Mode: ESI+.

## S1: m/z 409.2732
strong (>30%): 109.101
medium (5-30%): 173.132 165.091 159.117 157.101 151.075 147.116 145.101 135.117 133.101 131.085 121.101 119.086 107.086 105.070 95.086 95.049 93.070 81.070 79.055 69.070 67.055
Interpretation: Small ions: 109.101 C8H13+, 105.070 C8H9+, 95.086 C7H11+. Elutes at 6.3 min.

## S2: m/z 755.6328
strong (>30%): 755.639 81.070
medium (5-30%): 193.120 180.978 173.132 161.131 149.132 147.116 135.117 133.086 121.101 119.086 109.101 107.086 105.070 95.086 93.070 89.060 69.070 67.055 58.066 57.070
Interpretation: Small ions: 107.086 C8H11+, 89.060 C4H9O2+, 81.070 C6H9+. Elutes at 10.3 min.

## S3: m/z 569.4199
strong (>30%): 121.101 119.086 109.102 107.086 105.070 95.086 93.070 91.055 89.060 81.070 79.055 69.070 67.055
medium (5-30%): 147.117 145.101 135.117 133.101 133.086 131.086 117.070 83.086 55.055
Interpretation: Small ions: 95.086 C7H11+, 93.070 C7H9+, 81.070 C6H9+. Elutes at 7.2 min.

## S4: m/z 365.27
strong (>30%): 256.263 135.117 133.101 121.101 107.086 95.086 93.070 91.055 81.070 79.055 67.055
medium (5-30%): 257.267 242.248 157.101 149.132 145.101 131.085 119.085 109.101 105.070 83.086 69.070
Interpretation: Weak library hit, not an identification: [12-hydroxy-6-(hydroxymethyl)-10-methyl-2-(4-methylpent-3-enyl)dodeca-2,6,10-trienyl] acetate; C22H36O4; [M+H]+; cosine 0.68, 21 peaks. Small ions: 95.086 C7H11+, 93.070 C7H9+, 91.055 C7H7+. Elutes at 6.4 min.

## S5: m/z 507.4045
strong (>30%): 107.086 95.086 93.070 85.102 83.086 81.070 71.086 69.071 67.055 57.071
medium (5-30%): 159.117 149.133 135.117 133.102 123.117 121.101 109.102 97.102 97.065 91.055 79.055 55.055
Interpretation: Small ions: 95.086 C7H11+, 93.070 C7H9+, 81.070 C6H9+. Elutes at 7.5 min.

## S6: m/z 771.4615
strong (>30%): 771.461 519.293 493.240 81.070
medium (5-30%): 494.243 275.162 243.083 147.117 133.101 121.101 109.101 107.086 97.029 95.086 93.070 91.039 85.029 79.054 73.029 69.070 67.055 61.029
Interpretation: Small ions: 95.086 C7H11+, 93.070 C7H9+, 81.070 C6H9+. Elutes at 7.7 min.

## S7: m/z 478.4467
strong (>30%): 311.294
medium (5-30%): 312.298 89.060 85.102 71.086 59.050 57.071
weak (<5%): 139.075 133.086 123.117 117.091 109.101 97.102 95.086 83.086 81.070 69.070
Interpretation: Small ions: 89.060 C4H9O2+, 85.102 C6H13+, 71.086 C5H11+. Elutes at 8.4 min.

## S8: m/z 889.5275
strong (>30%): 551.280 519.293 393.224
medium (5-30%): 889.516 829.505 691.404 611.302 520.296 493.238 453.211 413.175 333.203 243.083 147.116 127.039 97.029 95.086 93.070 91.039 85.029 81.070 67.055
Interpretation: Small ions: 95.086 C7H11+, 85.029 C4H5O2+, 67.055 C5H7+. Elutes at 7.2 min.

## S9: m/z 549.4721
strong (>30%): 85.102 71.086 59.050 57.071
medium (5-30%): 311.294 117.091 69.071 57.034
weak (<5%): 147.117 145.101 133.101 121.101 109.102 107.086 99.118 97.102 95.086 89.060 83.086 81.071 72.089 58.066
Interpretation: Small ions: 117.091 C6H13O2+, 85.102 C6H13+, 71.086 C5H11+. Elutes at 8.7 min.

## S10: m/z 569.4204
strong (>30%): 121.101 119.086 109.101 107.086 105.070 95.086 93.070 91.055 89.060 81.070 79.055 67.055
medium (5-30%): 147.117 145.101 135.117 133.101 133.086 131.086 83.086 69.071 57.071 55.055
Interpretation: Small ions: 95.086 C7H11+, 93.070 C7H9+, 81.070 C6H9+. Elutes at 7.7 min.

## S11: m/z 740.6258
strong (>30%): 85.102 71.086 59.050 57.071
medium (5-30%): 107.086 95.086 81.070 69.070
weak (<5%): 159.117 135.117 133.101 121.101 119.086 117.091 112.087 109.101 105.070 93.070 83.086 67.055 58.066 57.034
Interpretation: Small ions: 85.102 C6H13+, 81.070 C6H9+, 71.086 C5H11+. Elutes at 9.2 min.

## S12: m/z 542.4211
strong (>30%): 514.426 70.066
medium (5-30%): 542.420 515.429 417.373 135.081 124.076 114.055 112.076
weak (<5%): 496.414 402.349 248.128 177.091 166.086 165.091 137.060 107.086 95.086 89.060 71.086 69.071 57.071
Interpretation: Small ions: 135.081 C9H11O+, 124.076 C7H10NO+, 70.066 C4H8N+. Elutes at 8.8 min.

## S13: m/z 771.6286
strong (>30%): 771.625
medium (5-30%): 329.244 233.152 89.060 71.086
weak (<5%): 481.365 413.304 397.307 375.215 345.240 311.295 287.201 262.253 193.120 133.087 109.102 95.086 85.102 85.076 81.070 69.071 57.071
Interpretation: Small ions: 95.086 C7H11+, 89.060 C4H9O2+, 81.070 C6H9+. Elutes at 10.2 min.

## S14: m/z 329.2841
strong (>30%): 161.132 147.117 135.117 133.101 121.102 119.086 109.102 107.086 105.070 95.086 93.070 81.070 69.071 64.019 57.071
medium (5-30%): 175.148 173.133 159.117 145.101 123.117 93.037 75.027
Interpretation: Small ions: 107.086 C8H11+, 95.086 C7H11+, 81.070 C6H9+. Elutes at 7.0 min.

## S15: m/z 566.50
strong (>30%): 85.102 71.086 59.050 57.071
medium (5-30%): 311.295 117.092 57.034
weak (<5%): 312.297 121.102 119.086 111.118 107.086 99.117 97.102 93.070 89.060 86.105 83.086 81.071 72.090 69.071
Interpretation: Small ions: 117.092 C6H13O2+, 85.102 C6H13+, 71.086 C5H11+. Elutes at 8.7 min.

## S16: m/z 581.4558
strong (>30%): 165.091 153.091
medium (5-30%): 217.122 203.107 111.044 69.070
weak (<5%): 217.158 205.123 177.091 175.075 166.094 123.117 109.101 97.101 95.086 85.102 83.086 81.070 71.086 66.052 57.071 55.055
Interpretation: Small ions: 111.044 C6H7O2+, 69.070 C5H9+. Elutes at 9.6 min.

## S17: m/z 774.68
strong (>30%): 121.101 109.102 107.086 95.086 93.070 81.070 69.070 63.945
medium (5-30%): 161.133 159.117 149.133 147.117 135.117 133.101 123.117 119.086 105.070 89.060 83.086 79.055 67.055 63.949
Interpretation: Small ions: 95.086 C7H11+, 93.070 C7H9+, 81.070 C6H9+. Elutes at 10.5 min.

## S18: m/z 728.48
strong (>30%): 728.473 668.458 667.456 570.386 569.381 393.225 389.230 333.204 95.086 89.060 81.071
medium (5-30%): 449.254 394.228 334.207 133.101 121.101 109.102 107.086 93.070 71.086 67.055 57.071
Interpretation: Small ions: 95.086 C7H11+, 89.060 C4H9O2+, 81.071 C6H9+. Elutes at 7.8 min.

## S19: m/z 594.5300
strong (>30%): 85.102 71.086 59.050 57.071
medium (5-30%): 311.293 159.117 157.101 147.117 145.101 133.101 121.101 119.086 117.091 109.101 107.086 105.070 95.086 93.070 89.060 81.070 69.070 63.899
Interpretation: Small ions: 119.086 C9H11+, 85.102 C6H13+, 71.086 C5H11+. Elutes at 9.2 min.

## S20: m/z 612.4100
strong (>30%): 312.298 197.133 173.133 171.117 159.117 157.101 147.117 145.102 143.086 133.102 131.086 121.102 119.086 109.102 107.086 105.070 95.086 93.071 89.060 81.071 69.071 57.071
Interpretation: Small ions: 145.102 C11H13+, 119.086 C9H11+, 89.060 C4H9O2+. Elutes at 9.0 min.

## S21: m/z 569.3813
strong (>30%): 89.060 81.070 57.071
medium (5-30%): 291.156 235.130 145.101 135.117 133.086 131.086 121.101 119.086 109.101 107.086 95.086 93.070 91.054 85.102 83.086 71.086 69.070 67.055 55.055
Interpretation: Small ions: 89.060 C4H9O2+, 81.070 C6H9+, 57.071 C4H9+. Elutes at 7.9 min.

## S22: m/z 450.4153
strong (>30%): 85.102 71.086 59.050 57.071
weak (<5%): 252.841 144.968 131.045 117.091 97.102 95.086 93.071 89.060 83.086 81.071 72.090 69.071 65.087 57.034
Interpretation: Small ions: 85.102 C6H13+, 71.086 C5H11+. Elutes at 8.3 min.

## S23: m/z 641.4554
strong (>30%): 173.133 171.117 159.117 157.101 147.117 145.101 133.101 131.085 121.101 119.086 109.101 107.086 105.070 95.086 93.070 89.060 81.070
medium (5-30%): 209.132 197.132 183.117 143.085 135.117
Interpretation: Small ions: 145.101 C11H13+, 119.086 C9H11+, 105.070 C8H9+. Elutes at 9.0 min.

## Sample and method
Organism: Euphorbiaceae
MS platform: Q-Exactive Plus
Preparation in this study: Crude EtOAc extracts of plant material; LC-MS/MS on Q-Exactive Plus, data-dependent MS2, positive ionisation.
Setting: New Caledonia
Extract: ethyl acetate
Material: plant crude extract
Method: Q-Exactive Plus, ddMS2, positive mode
Title: New Caledonian Euphorbiaceae part2
MassIVE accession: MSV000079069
